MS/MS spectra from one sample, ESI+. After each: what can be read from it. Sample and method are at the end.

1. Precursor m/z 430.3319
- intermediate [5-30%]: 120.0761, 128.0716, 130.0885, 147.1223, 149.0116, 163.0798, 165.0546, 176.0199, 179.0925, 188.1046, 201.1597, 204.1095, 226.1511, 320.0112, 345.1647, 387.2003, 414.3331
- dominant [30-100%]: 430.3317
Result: Best ion formula, uncertain: C27H44NO3+. Much of the strong signal is not assigned to this ion. It comes off at 2.9 min.

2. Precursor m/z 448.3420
- intermediate [5-30%]: 128.0700 [C6H10NO2+], 428.3185, 431.3320
- dominant [30-100%]: 430.3314 [C27H44NO3+ loss of H2O]
Result: Composition C27H46NO4+; not identified further. Class: Steroids and steroid derivatives. A better scan would help confirm this. Estimated probability 0.95. It comes off at 3.0 min.

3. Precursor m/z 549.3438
- minor [0-5%]: 136.1118 [C9H14N+], 211.1204, 226.1432, 239.1525 [C16H19N2+], 271.1435 [C16H19N2O2+], 423.2526 [C27H35O4+], 426.2724
- intermediate [5-30%]: 195.0939, 197.1077 [C13H13N2+], 225.1383 [C15H17N2+], 301.1873, 424.2598, 425.2686 [C27H37O4+]
- dominant [30-100%]: 299.1766 [C23H23+], 300.1813 [C18H24N2O2+•], 547.3279, 549.3451 [C32H45N4O4+ (precursor)]
Result: Likely formula C32H44N4O4 ([M+H]+, ion C32H45N4O4+). Class: Tetrapyrroles and derivatives. A better scan would help confirm this. Estimated probability 0.86. It comes off at 3.1 min.

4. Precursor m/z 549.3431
- minor [0-5%]: 224.1324, 241.1708, 269.1374 [C15H17N4O+], 271.1423 [C16H19N2O2+], 423.2512 [C27H35O4+]
- intermediate [5-30%]: 136.0758 [C8H10NO+], 197.1070 [C13H13N2+], 211.1232 [C14H15N2+], 225.1371 [C15H17N2+], 239.1536 [C16H19N2+], 301.1838, 424.2556 [C25H34N3O3+], 425.2668 [C27H37O4+], 426.2743 [C25H36N3O3+]
- dominant [30-100%]: 299.1773 [C23H23+], 300.1816 [C18H24N2O2+•], 547.3309, 549.3435 [C32H45N4O4+ (precursor)]
Result: Likely formula C32H44N4O4 ([M+H]+, ion C32H45N4O4+). Class: Tetrapyrroles and derivatives. A better scan would help confirm this. Estimated probability 0.87. It comes off at 3.1 min.

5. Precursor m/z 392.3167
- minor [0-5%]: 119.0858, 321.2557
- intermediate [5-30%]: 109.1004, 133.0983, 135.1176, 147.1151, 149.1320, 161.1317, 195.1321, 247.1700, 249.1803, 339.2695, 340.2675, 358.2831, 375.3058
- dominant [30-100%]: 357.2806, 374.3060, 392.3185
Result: Best ion formula, uncertain: C24H42NO3+. A better scan would help confirm this. It comes off at 3.2 min.

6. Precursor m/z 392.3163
- minor [0-5%]: 107.0849 [C8H11+], 121.1008 [C9H13+], 193.1252, 275.2008 [C18H27O2+]
- intermediate [5-30%]: 81.0706 [C6H9+], 119.0828, 161.1322 [C12H17+], 175.1463, 195.1336, 215.1781 [C16H23+], 247.1697 [C16H23O2+], 261.1852 [C17H25O2+], 339.2731, 358.2817, 375.3096
- dominant [30-100%]: 357.2798 [C24H37O2+ loss of H2O + NH3], 374.3063 [C24H40NO2+ loss of H2O], 392.3160 [C24H42NO3+ (precursor)]
Result: Tentatively CC(CCC(=O)O)C1CCC2C3C(O)CC4CC(N)CCC4(C)C3CCC12C or a related isomer (C24H41NO3, [M+H]+). Class: Steroids and steroid derivatives. Estimated probability 0.50. It comes off at 3.2 min.
Possible structures for C24H41NO3 [M+H]+ (probability): 0.11 CC(CCC(=O)O)C1CCC2C3C(O)CC4CC(N)CCC4(C)C3CCC12C; 0.08 CC(CCC(=O)O)C1CCC2C3CCC4CC(N)CCC4(C)C3CC(O)C12C; 0.81 something else

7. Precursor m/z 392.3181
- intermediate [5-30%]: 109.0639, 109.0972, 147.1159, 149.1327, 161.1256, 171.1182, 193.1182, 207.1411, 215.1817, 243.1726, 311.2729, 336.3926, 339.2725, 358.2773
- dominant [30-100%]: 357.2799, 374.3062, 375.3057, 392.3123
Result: Best ion formula, uncertain: C24H42NO3+. A better scan would help confirm this. It comes off at 3.2 min.

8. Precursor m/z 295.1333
- intermediate [5-30%]: 91.0544 [C7H7+], 150.0632, 166.1421, 173.0574, 187.0750 [C12H11O2+], 190.7875, 222.0469, 223.1488, 233.2259, 252.1422, 257.2309, 273.2005, 274.1511
- dominant [30-100%]: 107.0483 [C7H7O+], 121.0626, 147.0795 [C10H11O+], 149.0587 [C9H9O2+], 295.1296 [C19H19O3+ (precursor)]
Result: Composition C19H19O3+; not identified further. A better scan would help confirm this. Estimated probability 0.93. It comes off at 3.3 min.

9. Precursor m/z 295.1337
- minor [0-5%]: 91.0525, 103.0582, 132.0219, 138.0590, 150.0579, 169.0621, 173.0622, 187.0607, 187.0772, 262.0002
- intermediate [5-30%]: 107.0476, 148.0833, 171.0779
- dominant [30-100%]: 121.0634 [C8H9O+], 147.0795 [C10H11O+], 149.0587 [C9H9O2+], 295.1336 [C19H19O3+ (precursor)]
Result: Composition C19H19O3+; not identified further. A better scan would help confirm this. Estimated probability 0.93. It comes off at 3.3 min.

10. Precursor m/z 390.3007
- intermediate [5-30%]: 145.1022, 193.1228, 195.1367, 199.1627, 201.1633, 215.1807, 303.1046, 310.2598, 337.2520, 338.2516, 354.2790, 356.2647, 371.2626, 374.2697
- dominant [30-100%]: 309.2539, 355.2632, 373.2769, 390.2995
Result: Best ion formula, uncertain: C24H40NO3+. A better scan would help confirm this. It comes off at 3.5 min.

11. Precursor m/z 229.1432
- intermediate [5-30%]: 83.0840, 105.0668, 119.0853 [C9H11+], 121.0674, 123.0420, 123.1091, 133.0640 [C9H9O+ loss of C3H12O3], 151.0767, 151.1102 [C10H15O+ loss of C2H6O3], 165.1288, 175.1306, 176.1501, 186.0776, 205.0207, 211.1354
- dominant [30-100%]: 133.1005 [C10H13+ loss of C2H8O4], 147.1165 [C11H15+ loss of CH6O4], 193.1219 [C12H17O2+ loss of 2 H2O]
Result: Likely formula C12H20O4 ([M+H]+, ion C12H21O4+). A better scan would help confirm this. Estimated probability 0.73. It comes off at 3.5 min.

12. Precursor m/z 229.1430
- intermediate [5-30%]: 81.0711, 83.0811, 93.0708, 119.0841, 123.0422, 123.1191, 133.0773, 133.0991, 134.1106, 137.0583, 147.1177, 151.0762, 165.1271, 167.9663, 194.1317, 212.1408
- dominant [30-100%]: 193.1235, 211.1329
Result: Composition C12H21O4+; not identified further. A better scan would help confirm this. It comes off at 3.5 min.

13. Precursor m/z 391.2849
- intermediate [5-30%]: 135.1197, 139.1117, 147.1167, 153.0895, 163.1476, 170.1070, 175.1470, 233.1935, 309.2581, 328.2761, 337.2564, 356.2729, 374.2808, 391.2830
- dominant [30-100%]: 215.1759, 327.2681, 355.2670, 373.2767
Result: Tentatively 12-Ketolithocholic acid, CC(CCC(=O)O)C1CCC2C3CCC4CC(O)CCC4(C)C3CC(=O)C12C or a related isomer (C24H38O4, [M+H]+). It comes off at 3.7 min.

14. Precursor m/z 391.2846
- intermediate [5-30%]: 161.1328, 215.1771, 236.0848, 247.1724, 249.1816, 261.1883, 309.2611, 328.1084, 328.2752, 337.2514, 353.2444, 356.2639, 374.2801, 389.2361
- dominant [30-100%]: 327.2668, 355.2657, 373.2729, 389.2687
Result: Composition C24H39O4+; not identified further. It comes off at 3.7 min.

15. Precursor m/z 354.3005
- minor [0-5%]: 109.1001 [C8H13+], 135.1162 [C10H15+], 336.2499
- intermediate [5-30%]: 237.2394, 336.2920, 337.2928
- dominant [30-100%]: 236.2370 [C16H30N+]
Result: Likely formula C21H39NO3 ([M+H]+, ion C21H40NO3+). A better scan would help confirm this. Estimated probability 0.73. It comes off at 3.7 min.

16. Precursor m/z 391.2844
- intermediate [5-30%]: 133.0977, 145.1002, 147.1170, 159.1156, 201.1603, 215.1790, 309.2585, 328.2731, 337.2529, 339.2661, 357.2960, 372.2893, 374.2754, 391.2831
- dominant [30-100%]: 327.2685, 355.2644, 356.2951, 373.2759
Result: Composition C24H39O4+; not identified further. A better scan would help confirm this. It comes off at 3.7 min.

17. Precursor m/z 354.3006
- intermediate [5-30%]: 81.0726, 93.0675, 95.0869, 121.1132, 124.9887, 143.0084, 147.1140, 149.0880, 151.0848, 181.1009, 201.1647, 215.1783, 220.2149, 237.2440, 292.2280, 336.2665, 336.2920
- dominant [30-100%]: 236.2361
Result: Likely formula C21H39NO3 ([M+H]+, ion C21H40NO3+). It comes off at 3.7 min.

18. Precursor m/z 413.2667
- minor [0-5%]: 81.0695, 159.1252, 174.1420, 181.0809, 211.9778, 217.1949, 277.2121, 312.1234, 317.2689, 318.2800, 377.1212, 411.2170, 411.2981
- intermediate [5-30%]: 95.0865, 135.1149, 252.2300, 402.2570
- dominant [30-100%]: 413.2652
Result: Best ion formula, uncertain: C24H38NaO4+. A better scan would help confirm this. It comes off at 3.7 min.

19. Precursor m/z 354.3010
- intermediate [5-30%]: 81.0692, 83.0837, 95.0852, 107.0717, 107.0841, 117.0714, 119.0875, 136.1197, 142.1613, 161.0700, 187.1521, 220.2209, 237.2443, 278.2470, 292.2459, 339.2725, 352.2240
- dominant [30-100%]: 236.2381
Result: Likely formula C21H39NO3 ([M+H]+, ion C21H40NO3+). It comes off at 3.7 min.

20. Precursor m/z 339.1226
- minor [0-5%]: 137.0688, 223.0719, 269.1204
- intermediate [5-30%]: 117.0337 [C8H5O+], 119.0499, 121.0640 [C8H9O+], 145.0252, 147.0433 [C9H7O2+], 149.0555, 151.0401, 151.0756 [C9H11O2+], 178.0551, 245.0775, 256.1046
- dominant [30-100%]: 177.0553, 255.1014 [C16H15O3+ loss of C4H4O2], 337.1074, 339.1203 [C20H19O5+ (precursor)]
Result: Tentatively Demethoxycurcumin, COc1cc(C=CC(=O)CC(=O)C=Cc2ccc(O)cc2)ccc1O or a related isomer (C20H18O5, [M+H]+). A better scan would help confirm this. Estimated probability 0.63. It comes off at 3.8 min.
Possible structures for C20H18O5 [M+H]+ (probability): 0.19 Demethoxycurcumin, COc1cc(C=CC(O)=CC(=O)C=Cc2ccc(O)cc2)ccc1O; 0.09 COc1cc(C=CC(=O)CC(=O)C=Cc2cccc(O)c2)ccc1O; 0.05 COc1cccc(C=CC(=O)CC(=O)C=Cc2ccc(O)cc2)c1O; 0.04 COc1cc(O)ccc1C=CC(=O)CC(=O)C=Cc1ccc(O)cc1; 0.63 something else

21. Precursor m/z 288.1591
- minor [0-5%]: 162.1293, 173.0562
- intermediate [5-30%]: 84.0825, 86.0950, 103.0554, 115.0539 [C9H7+], 116.0576, 132.0540, 135.0412, 143.0506, 159.0492, 161.0597 [C10H9O2+], 171.0426 [C11H7O2+], 202.0592, 286.1371
- dominant [30-100%]: 131.0476 [C9H7O+], 201.0540 [C12H9O3+ loss of C5H13N], 288.1605 [C17H22NO3+ (precursor)]
Result: Composition C17H22NO3+; not identified further. A better scan would help confirm this. Estimated probability 0.97. It comes off at 3.8 min.

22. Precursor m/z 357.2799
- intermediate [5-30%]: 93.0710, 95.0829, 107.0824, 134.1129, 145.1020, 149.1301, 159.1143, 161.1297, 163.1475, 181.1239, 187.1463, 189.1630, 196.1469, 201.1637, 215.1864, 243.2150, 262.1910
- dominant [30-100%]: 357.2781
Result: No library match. Formula: undetermined. Small ions: 163.1475 C12H19+. It comes off at 3.8 min.

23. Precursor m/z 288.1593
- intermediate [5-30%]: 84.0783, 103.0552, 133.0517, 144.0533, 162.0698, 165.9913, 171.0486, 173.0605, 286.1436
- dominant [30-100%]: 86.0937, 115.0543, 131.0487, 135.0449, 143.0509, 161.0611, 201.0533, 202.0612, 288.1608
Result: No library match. Formula: undetermined. Small ions: 115.0543 C9H7+. It comes off at 3.8 min.

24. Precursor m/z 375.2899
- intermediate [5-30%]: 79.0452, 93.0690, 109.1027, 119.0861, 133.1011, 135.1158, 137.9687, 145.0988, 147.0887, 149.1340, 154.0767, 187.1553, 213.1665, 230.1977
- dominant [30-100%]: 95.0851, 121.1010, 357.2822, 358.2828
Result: Composition C24H39O3+; not identified further. It comes off at 3.9 min.

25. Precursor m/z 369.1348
- minor [0-5%]: 89.0388 [C7H5+], 193.0677, 210.2223
- intermediate [5-30%]: 117.0312, 134.0377, 136.0498, 137.0593 [C8H9O2+], 146.0325, 149.0537, 151.0750 [C9H11O2+], 161.0598 [C10H9O2+], 165.0738, 178.0558, 219.0659, 369.1358 [C21H21O6+ (precursor)]
- dominant [30-100%]: 145.0288 [C9H5O2+], 177.0531 [C10H9O3+], 285.1130
Result: curcumin, COc1cc(C=CC(=O)CC(=O)C=Cc2ccc(O)c(OC)c2)ccc1O or a close isomer (C21H20O6, [M+H]+). A better scan would help confirm this. Estimated probability 0.91. It comes off at 3.9 min.
Possible structures for C21H20O6 [M+H]+ (probability): 0.43 curcumin, COc1cc(C=CC(=O)CC(=O)C=Cc2ccc(O)c(OC)c2)ccc1O; 0.29 COc1ccc(C=CC(=O)CC(=O)C=Cc2cccc(O)c2OC)cc1O; 0.06 COc1ccc(C=CC(=O)CC(=O)C=Cc2ccc(O)c(OC)c2)cc1O; 0.22 something else

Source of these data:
Source: Homo sapiens
Instrument: maXis
Method: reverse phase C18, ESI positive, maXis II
Extract: methanol-water (1:1)
Clinical group: healthy
Material: feces
Study: twin study
